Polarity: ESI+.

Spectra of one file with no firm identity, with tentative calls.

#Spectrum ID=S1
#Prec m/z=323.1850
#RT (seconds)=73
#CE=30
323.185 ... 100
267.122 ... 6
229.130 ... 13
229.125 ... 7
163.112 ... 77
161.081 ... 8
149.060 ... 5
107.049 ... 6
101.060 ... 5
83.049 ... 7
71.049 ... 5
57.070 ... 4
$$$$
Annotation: Tentative composition C18H27O5+.
Annotated peaks: 323.185: C18H27O5+ (precursor) | 267.122: C14H19O5+ (C4H8 lost) | 163.112: C11H15O+ (C7H12O4 lost) | 161.081: C7H13O4+ (C11H14O lost) | 149.060: C9H9O2+ (C9H18O3 lost) | 107.049: C7H7O+ | 101.060: C5H9O2+ | 83.049: C5H7O+ | 71.049: C4H7O+ | 57.070: C4H9+
Possible structures for C18H26O5 [M+H]+ (probability): CC(C)(C)c1cc(CCC(=O)OCC2(CO)COC2)ccc1O (in silico) (0.14) | other (0.86)

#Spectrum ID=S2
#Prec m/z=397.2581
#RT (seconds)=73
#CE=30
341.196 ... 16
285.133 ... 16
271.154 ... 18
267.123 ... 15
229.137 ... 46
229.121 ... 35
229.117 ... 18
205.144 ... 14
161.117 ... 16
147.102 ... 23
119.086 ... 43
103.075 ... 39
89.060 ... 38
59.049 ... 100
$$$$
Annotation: Tentative composition C22H37O6+.
Annotated peaks: 341.196: C18H29O6+ (C4H8 lost) | 285.133: C14H21O6+ (C8H16 lost) | 271.154: C14H23O5+ (C8H14O lost) | 267.123: C14H19O5+ (C8H18O lost) | 205.144: C10H21O4+ (C12H16O2 lost) | 161.117: C8H17O3+ | 147.102: C7H15O3+ | 119.086: C9H11+ | 103.075: C5H11O2+ | 59.049: C3H7O+

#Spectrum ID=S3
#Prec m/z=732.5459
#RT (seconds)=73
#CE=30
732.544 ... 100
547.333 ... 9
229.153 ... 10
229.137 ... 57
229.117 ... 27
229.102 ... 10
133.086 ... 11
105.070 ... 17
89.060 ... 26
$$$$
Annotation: Fragments with one fitting formula: 133.086 C6H13O3+, 105.070 C8H9+, 89.060 C4H9O2+. Formula: undetermined. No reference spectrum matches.

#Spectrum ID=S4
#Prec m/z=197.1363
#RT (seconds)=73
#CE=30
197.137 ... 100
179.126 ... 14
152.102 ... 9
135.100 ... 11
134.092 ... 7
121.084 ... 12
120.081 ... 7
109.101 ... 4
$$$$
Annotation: The ion is C11H18NO2+. What was isolated is the M+1 isotope of that ion.

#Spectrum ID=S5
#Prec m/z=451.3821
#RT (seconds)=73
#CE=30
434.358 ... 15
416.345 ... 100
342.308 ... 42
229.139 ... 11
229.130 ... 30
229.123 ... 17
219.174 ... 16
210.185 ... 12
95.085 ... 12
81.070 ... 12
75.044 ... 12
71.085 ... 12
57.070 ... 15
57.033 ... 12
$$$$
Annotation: The ion is C24H52NO6+. What was isolated is the M+1 isotope of that ion.

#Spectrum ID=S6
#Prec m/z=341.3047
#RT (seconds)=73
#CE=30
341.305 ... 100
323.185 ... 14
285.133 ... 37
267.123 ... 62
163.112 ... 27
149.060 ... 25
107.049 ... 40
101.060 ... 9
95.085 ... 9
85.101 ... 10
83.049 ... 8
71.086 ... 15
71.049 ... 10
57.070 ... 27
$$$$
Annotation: Tentative composition C21H41O3+.
Annotated peaks: 341.305: C21H41O3+ (precursor) | 163.112: C11H15O+ (C10H26O2 lost) | 107.049: C7H7O+ | 101.060: C5H9O2+ | 95.085: C7H11+ | 85.101: C6H13+ | 83.049: C5H7O+ | 71.086: C5H11+ | 71.049: C4H7O+ | 57.070: C4H9+

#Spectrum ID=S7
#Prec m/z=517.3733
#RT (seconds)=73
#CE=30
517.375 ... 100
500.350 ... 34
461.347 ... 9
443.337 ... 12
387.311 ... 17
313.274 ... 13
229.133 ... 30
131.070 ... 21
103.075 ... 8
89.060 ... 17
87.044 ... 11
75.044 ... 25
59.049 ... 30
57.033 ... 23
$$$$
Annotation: Fragments with one fitting formula: 131.070 C6H11O3+, 103.075 C5H11O2+, 89.060 C4H9O2+, 87.044 C4H7O2+, 75.044 C3H7O2+, 59.049 C3H7O+, 57.033 C3H5O+. Formula: undetermined. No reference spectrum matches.

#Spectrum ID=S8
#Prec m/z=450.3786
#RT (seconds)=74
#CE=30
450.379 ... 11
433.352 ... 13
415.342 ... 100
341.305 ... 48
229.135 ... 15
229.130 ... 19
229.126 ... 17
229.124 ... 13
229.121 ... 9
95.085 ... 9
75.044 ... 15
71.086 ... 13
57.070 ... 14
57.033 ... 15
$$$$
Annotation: [M+NH4]+ of C24H48O6; a weak lead is 3-(2,3-Dihydroxypropoxy)-2-hydroxypropyl stearate, CCCCCCCCCCCCCCCCCC(=O)OCC(O)COCC(O)CO or something close to it.
Annotated peaks: 450.379: C24H52NO6+ (precursor) | 433.352: C24H49O6+ (NH3 lost) | 415.342: C24H47O5+ (H2O + NH3 lost) | 341.305: C21H41O3+ (C3H11NO3 lost) | 95.085: C7H11+ | 75.044: C3H7O2+ | 71.086: C5H11+ | 57.070: C4H9+ | 57.033: C3H5O+
Possible structures for C24H48O6 [M+NH4]+ (probability): 3-(2,3-Dihydroxypropoxy)-2-hydroxypropyl stearate, CCCCCCCCCCCCCCCCCC(=O)OCC(O)COCC(O)CO (0.50) | CCCCCCCCCCCCCCCCCC(=O)OC(CO)COCC(O)CO (0.09) | CC(C)CCCCCCCCCCCCCCC(=O)OCC(O)COCC(O)CO (0.05) | [2-(2,3-dihydroxypropoxy)-3-hydroxypropyl] octadecanoate, CCCCCCCCCCCCCCCCCC(=O)OCC(CO)OCC(O)CO (0.03) | other (0.33)

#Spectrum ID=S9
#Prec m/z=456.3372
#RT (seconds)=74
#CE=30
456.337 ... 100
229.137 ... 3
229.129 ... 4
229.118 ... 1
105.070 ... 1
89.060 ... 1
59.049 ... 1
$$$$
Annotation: Fragments with one fitting formula: 105.070 C8H9+, 89.060 C4H9O2+, 59.049 C3H7O+. Formula: undetermined. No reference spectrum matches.

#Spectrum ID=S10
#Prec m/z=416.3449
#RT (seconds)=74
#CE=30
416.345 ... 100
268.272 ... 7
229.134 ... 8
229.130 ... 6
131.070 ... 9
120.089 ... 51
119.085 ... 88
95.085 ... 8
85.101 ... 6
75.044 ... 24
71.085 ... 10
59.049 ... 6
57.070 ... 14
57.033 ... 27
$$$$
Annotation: Fragments with one fitting formula: 131.070 C6H11O3+, 119.085 C9H11+, 95.085 C7H11+, 85.101 C6H13+, 75.044 C3H7O2+, 71.085 C5H11+, 59.049 C3H7O+, 57.070 C4H9+, 57.033 C3H5O+. Formula: undetermined. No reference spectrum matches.

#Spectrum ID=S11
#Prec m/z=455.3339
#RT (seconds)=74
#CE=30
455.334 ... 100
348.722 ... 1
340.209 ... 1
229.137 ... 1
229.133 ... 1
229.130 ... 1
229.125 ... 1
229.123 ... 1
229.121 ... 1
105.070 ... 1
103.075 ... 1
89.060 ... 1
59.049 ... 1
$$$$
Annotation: Tentative composition C24H48NaO6+. This ion alone may not settle the call.

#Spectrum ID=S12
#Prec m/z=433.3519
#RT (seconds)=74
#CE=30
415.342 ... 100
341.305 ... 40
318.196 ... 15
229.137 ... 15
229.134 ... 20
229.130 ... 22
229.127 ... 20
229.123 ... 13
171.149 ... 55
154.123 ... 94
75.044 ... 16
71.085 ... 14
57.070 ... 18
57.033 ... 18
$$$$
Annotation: Likely formula C24H48O6 ([M+H]+, ion C24H49O6+).

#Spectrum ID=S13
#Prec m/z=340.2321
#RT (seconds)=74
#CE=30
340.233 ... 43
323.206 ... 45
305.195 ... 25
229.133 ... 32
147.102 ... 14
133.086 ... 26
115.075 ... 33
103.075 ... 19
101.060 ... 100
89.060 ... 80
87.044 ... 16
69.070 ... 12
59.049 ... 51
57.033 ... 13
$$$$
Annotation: Precursor loses NH3 to 323.206, H2O + NH3 to 305.195. Candidate ion formulas, none certain: C15H34NO7+ 0.73. Top candidate: [M+NH4]+ of C15H30O7. Assuming C15H34NO7+: fragment formulas: 323.206 C15H31O7+, 305.195 C15H29O6+, 147.102 C7H15O3+, 133.086 C6H13O3+, 115.075 C6H11O2+, 103.075 C5H11O2+, 101.060 C5H9O2+, 89.060 C4H9O2+, 87.044 C4H7O2+, 69.070 C5H9+, 59.049 C3H7O+, 57.033 C3H5O+. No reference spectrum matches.

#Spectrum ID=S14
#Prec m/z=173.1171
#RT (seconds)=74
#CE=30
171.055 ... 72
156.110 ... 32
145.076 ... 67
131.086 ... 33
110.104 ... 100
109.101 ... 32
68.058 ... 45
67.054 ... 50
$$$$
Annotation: Likely formula C9H16O3 ([M+H]+, ion C9H17O3+).

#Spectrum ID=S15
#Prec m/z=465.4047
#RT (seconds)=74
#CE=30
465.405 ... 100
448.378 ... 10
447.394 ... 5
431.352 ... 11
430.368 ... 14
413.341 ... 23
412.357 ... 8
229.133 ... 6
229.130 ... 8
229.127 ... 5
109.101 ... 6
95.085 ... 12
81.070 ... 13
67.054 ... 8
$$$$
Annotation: The ion is C28H53N2O3+.
Annotated peaks: 465.405: C28H53N2O3+ (precursor) | 448.378: C28H50NO3+ (NH3 lost) | 447.394: C28H51N2O2+ (H2O lost) | 430.368: C28H48NO2+ (H2O + NH3 lost) | 412.357: C28H46NO+ (2 H2O + NH3 lost) | 109.101: C8H13+ | 95.085: C7H11+ | 81.070: C6H9+ | 67.054: C5H7+

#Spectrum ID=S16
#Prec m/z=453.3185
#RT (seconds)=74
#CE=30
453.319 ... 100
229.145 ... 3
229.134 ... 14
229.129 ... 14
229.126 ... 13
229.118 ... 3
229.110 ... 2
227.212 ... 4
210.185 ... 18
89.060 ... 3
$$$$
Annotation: Tentative composition C24H46NaO6+. This ion alone may not settle the call.

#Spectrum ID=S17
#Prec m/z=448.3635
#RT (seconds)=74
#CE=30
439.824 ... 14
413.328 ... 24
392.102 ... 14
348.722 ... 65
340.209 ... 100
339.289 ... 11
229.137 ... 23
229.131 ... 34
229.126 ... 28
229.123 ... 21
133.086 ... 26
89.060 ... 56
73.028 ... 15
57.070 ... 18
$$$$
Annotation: Tentative composition C24H50NO6+. This ion alone may not settle the call. Some main peaks are unassigned, so the spectrum may be mixed.

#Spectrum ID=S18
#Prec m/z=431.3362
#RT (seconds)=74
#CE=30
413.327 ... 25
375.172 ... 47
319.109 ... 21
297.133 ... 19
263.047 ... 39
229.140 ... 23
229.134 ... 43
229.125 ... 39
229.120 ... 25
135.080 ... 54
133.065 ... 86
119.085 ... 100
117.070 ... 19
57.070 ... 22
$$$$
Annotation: Tentative composition C24H47O6+.
Annotated peaks: 413.327: C24H45O5+ (H2O lost) | 135.080: C9H11O+ | 133.065: C9H9O+ | 119.085: C9H11+ | 117.070: C9H9+ | 57.070: C4H9+

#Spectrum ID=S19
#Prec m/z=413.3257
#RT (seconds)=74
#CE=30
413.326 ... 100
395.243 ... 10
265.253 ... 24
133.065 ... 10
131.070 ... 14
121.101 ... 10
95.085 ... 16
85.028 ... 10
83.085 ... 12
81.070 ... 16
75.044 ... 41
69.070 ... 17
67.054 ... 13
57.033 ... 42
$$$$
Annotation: The ion is C24H45O5+.
Annotated peaks: 413.326: C24H45O5+ (precursor) | 265.253: C18H33O+ (C6H12O4 lost) | 133.065: C9H9O+ | 131.070: C6H11O3+ | 121.101: C9H13+ | 95.085: C7H11+ | 85.028: C4H5O2+ | 83.085: C6H11+ | 81.070: C6H9+ | 75.044: C3H7O2+ | 69.070: C5H9+ | 67.054: C5H7+ | 57.033: C3H5O+

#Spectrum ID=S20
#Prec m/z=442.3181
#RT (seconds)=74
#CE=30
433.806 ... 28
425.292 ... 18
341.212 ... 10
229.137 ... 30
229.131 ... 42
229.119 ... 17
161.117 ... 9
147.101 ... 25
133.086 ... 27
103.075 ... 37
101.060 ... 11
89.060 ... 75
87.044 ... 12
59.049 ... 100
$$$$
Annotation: Precursor loses NH3 to 425.292. Fragments with one fitting formula: 161.117 C8H17O3+, 147.101 C7H15O3+, 133.086 C6H13O3+, 103.075 C5H11O2+, 101.060 C5H9O2+, 89.060 C4H9O2+, 87.044 C4H7O2+, 59.049 C3H7O+. Formula: undetermined. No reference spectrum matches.

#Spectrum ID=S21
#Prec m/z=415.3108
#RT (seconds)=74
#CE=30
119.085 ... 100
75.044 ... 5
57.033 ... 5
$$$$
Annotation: Tentative composition C19H44NO8+. What was isolated is the M+1 isotope of that ion.

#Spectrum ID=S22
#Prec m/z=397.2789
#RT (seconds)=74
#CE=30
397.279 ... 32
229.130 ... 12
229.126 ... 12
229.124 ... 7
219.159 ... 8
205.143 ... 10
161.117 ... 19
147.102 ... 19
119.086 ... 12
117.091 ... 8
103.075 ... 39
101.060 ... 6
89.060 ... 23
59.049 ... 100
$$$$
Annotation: Likely formula C19H40O8 ([M+H]+, ion C19H41O8+). Class: Organooxygen compounds.
Annotated peaks: 397.279: C19H41O8+ (precursor) | 219.159: C11H23O4+ (C8H18O4 lost) | 205.143: C10H21O4+ (C9H20O4 lost) | 161.117: C8H17O3+ | 147.102: C7H15O3+ | 119.086: C9H11+ | 117.091: C6H13O2+ | 103.075: C5H11O2+ | 101.060: C5H9O2+ | 89.060: C4H9O2+ | 59.049: C3H7O+

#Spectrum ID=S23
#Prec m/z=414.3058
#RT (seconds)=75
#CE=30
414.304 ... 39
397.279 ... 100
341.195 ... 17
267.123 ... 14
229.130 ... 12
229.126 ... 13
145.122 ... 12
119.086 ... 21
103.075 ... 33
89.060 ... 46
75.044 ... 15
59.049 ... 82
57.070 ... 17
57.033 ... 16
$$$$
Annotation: Likely formula C19H40O8 ([M+NH4]+, ion C19H44NO8+).
Annotated peaks: 414.304: C19H44NO8+ (precursor) | 397.279: C19H41O8+ (NH3 lost) | 145.122: C8H17O2+ | 119.086: C9H11+ | 103.075: C5H11O2+ | 89.060: C4H9O2+ | 75.044: C3H7O2+ | 59.049: C3H7O+ | 57.070: C4H9+ | 57.033: C3H5O+
Possible structures for C19H40O8 [M+NH4]+ (probability): CCCCOCCOCCOCCOCCOCCOCCOCCOC (0.23) | other (0.77)

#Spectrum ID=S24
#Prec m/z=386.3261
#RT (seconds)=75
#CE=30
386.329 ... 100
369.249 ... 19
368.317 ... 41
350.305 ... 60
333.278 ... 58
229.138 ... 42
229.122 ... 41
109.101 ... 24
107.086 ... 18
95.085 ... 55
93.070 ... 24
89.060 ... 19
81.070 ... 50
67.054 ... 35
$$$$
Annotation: Precursor loses 2 H2O to 350.305. Fragments with one fitting formula: 109.101 C8H13+, 107.086 C8H11+, 95.085 C7H11+, 93.070 C7H9+, 89.060 C4H9O2+, 81.070 C6H9+, 67.054 C5H7+. Formula: undetermined. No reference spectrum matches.

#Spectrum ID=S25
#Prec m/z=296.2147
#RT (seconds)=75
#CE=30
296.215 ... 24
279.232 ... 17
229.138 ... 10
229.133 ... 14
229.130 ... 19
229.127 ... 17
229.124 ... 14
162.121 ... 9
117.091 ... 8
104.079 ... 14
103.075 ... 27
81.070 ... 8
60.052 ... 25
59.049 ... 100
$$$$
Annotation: The ion is C14H31O6+. What was isolated is the M+1 isotope of that ion.

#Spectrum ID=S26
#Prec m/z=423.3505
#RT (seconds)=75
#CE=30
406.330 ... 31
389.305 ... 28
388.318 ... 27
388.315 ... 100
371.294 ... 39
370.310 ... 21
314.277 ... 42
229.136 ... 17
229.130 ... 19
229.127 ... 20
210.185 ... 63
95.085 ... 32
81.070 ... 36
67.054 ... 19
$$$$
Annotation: Precursor loses H2O + NH3 to 388.315. Fragments with one fitting formula: 95.085 C7H11+, 81.070 C6H9+, 67.054 C5H7+. Formula: undetermined. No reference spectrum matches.

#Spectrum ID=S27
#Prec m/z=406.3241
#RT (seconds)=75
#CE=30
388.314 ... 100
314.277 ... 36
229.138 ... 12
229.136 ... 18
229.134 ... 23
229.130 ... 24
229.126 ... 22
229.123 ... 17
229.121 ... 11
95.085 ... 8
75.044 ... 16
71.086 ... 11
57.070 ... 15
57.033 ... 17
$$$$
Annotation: Precursor loses H2O to 388.314. Fragments with one fitting formula: 95.085 C7H11+, 75.044 C3H7O2+, 71.086 C5H11+, 57.070 C4H9+, 57.033 C3H5O+. Formula: undetermined. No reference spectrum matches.

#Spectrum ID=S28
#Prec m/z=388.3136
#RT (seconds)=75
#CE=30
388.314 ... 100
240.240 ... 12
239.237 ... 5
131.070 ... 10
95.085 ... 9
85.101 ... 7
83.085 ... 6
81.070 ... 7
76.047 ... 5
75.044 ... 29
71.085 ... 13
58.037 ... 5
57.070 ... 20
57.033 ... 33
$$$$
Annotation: Fragments with one fitting formula: 131.070 C6H11O3+, 95.085 C7H11+, 85.101 C6H13+, 83.085 C6H11+, 81.070 C6H9+, 75.044 C3H7O2+, 71.085 C5H11+, 57.070 C4H9+, 57.033 C3H5O+. Formula: undetermined. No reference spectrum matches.

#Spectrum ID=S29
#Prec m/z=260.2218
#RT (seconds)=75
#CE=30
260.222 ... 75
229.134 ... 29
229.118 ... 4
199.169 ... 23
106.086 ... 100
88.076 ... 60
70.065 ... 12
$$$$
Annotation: [M+H]+ of C14H29NO3, probably N,N-bis(2-hydroxyethyl)decanamide, CCCCCCCCCC(=O)N(CCO)CCO.
Annotated peaks: 260.222: C14H30NO3+ (precursor) | 199.169: C12H23O2+ (C2H7NO lost) | 106.086: C4H12NO2+ (piece *N(CCO)CCO) | 88.076: C4H10NO+ (C10H20O2 lost) | 70.065: C4H8N+ (C10H22O3 lost)
Possible structures for C14H29NO3 [M+H]+ (probability): N,N-bis(2-hydroxyethyl)decanamide, CCCCCCCCCC(=O)N(CCO)CCO (0.75) | other (0.25)
